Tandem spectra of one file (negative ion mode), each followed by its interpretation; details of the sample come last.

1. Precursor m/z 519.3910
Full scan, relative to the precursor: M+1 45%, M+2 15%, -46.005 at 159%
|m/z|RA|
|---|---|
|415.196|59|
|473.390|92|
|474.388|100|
Ion formula probably C28H55O8-. A better scan would help confirm this. Much of the strong signal is not assigned to this ion. Retention time: 9.0 min.

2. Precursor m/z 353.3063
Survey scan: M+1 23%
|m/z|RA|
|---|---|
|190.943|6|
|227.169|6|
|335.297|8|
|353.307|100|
Losses from the precursor: H2O to 335.297. C22H41O3-; most likely C22H42O3 as [M-H]-. No structure assigned. Retention time: 8.6 min.

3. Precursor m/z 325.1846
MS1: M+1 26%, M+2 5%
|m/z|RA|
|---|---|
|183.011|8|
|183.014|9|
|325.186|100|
Ion formula C18H29O3S-; adduct and structure open. A better scan would help confirm this. Retention time: 7.2 min.

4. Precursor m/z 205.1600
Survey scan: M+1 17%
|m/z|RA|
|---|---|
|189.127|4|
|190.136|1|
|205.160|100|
Ion formula C14H21O-; adduct and structure open. A better scan would help confirm this. Retention time: 8.3 min.

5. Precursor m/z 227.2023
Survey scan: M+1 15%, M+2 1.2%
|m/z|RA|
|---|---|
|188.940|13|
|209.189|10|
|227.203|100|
Ion formula C14H27O2-; adduct and structure open. A better scan would help confirm this. Retention time: 8.0 min.

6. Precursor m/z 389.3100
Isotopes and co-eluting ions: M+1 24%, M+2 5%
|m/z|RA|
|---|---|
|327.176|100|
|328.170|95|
Ion formula probably C22H45O3S-. Another ion of the same compound would help confirm this. Much of the strong signal is not assigned to this ion. Retention time: 8.6 min.

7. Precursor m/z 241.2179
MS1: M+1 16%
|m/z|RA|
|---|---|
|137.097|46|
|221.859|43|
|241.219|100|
Ion formula C15H29O2-; adduct and structure open. May be an in-source fragment. Retention time: 8.1 min.

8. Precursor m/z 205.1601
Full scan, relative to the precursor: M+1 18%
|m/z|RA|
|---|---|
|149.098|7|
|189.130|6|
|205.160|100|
Losses from the precursor: C4H8 to 149.098. C14H21O-; most likely C14H22O as [M-H]-. No structure assigned. Retention time: 8.0 min.
Possible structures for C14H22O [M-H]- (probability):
2,4-di-tert-Butylphenol, CC(C)(C)c1ccc(O)c(C(C)(C)C)c1 0.10
something else 0.90

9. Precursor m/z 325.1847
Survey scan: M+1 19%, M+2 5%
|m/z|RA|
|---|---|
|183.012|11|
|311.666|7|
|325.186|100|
C18H29O3S-; most likely C18H30O3S as [M-H]-. No structure assigned. A better scan would help confirm this. Retention time: 7.1 min.
Possible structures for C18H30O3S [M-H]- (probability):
4-dodecan-3-ylbenzenesulfonic acid, CCCCCCCCCC(CC)c1ccc(S(=O)(=O)O)cc1 0.16
4-dodecan-6-ylbenzenesulfonic acid, CCCCCCC(CCCCC)c1ccc(S(=O)(=O)O)cc1 0.11
4-dodecan-2-ylbenzenesulfonic acid, CCCCCCCCCCC(C)c1ccc(S(=O)(=O)O)cc1 0.06
Dodecylbenzenesulfonic acid, CCCCCCCCCCCCc1ccc(S(=O)(=O)O)cc1 0.05
something else 0.62

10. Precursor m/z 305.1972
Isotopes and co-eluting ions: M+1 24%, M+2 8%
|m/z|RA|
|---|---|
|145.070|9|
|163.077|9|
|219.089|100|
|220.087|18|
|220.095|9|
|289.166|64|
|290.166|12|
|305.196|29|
Ion formula probably C15H29O6-. A better scan would help confirm this. Retention time: 8.6 min.

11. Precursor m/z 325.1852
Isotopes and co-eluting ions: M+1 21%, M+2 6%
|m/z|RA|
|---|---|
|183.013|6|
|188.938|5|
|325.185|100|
Ion formula probably C18H29O3S-. A better scan would help confirm this. Retention time: 7.1 min.

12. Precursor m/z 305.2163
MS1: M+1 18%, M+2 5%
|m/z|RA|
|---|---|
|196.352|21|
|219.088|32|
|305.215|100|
Ion formula probably C16H33O3S-. Another ion of the same compound would help confirm this. Retention time: 7.0 min.

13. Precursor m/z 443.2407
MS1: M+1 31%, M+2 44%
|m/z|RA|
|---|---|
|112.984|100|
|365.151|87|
Ion formula probably C20H40ClO8-. Another ion of the same compound would help confirm this. Much of the strong signal is not assigned to this ion. Retention time: 8.8 min.

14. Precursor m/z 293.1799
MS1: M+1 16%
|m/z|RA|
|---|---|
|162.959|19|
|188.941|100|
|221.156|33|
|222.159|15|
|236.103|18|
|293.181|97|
Ion formula C14H29O4S-; adduct and structure open. A better scan would help confirm this. Much of the strong signal is not assigned to this ion. Retention time: 7.2 min.

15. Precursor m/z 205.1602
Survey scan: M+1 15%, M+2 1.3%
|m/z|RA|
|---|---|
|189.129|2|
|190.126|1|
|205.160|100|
C14H21O-; most likely C14H22O as [M-H]-. No structure assigned. Retention time: 8.3 min.
Possible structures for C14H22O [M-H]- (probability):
2,4-di-tert-Butylphenol, CC(C)(C)c1ccc(O)c(C(C)(C)C)c1 0.06
2,5-Di-tert-butylphenol, CC(C)(C)c1ccc(C(C)(C)C)c(O)c1 0.04
2,6-Di-tert-butylphenol, CC(C)(C)c1cccc(C(C)(C)C)c1O 0.04
something else 0.86

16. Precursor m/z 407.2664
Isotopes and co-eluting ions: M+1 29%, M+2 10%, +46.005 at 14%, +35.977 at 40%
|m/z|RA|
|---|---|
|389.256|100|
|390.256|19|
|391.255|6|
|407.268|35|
Losses from the precursor: H2O to 389.256. Ion formula probably C20H39O8-. A better scan would help confirm this. Retention time: 9.0 min.

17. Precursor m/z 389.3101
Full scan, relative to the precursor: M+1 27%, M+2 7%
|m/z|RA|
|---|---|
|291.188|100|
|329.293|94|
Ion formula probably C22H45O3S-. Another ion of the same compound would help confirm this. Much of the strong signal is not assigned to this ion. Retention time: 8.7 min.

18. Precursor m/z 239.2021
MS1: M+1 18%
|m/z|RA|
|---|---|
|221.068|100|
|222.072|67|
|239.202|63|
Ion formula C15H27O2-; adduct and structure open. A better scan would help confirm this. Much of the strong signal is not assigned to this ion. Retention time: 7.9 min.

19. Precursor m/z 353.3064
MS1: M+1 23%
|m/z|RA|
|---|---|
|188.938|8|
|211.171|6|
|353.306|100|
Ion formula C22H41O3-; adduct and structure open. A better scan would help confirm this. Retention time: 8.5 min.

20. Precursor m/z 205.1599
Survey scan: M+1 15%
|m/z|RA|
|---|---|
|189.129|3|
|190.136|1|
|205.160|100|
[M-H]- of C14H22O; best candidate, uncertain: 2,4-di-tert-Butylphenol, CC(C)(C)c1ccc(O)c(C(C)(C)C)c1. Likely class: Benzene and substituted derivatives. Retention time: 8.3 min.
Possible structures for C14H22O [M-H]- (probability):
2,4-di-tert-Butylphenol, CC(C)(C)c1ccc(O)c(C(C)(C)C)c1 0.54
2,6-Di-tert-butylphenol, CC(C)(C)c1cccc(C(C)(C)C)c1O 0.09
2,5-Di-tert-butylphenol, CC(C)(C)c1ccc(C(C)(C)C)c(O)c1 0.06
something else 0.31

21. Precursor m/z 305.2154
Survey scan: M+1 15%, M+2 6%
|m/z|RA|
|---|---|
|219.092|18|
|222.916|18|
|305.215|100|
Ion formula probably C16H33O3S-. May be an in-source fragment. Retention time: 7.0 min.

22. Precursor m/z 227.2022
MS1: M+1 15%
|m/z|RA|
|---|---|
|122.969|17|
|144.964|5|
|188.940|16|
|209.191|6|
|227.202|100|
Losses from the precursor: H2O to 209.191. Ion formula probably C14H27O2-. Retention time: 8.0 min.

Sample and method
Instrument: Bruker timsTOF
This injection: run type: blank
Title: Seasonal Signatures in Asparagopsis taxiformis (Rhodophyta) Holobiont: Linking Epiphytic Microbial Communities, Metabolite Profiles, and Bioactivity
